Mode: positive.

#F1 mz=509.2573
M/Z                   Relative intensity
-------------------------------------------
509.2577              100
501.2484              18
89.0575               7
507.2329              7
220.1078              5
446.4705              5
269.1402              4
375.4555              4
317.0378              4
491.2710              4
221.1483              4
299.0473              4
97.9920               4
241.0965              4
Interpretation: Tentative composition C21H42NaO12+. Another ion of the same compound would help confirm this. Eluted at 3.0 min.

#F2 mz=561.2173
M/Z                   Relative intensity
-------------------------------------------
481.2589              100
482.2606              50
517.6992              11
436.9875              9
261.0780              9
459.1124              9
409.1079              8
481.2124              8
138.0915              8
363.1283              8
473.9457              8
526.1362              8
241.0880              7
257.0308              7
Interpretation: Neutral losses: SO3 to 481.2589. Fragments with one fitting formula: 138.0915 C8H12NO+. No confident formula. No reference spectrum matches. Eluted at 2.5 min.

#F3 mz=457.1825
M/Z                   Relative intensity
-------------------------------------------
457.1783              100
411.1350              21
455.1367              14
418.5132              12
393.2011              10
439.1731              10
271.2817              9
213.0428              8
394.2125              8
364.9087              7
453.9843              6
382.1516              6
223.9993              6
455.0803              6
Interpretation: Neutral losses: H2O to 439.1731, C2H5NO2 to 382.1516. No confident formula. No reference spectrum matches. Eluted at 2.2 min.

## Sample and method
Sample origin: Homo sapiens
Mass spectrometer: maXis impact HD
Method: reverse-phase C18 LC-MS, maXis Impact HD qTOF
Extract: 90% ethanol-water
Material: stool (fecal swab)
Dataset: American Gut Phase 1 - Metabolomics
Tags: human, stool, fecal, metabolome
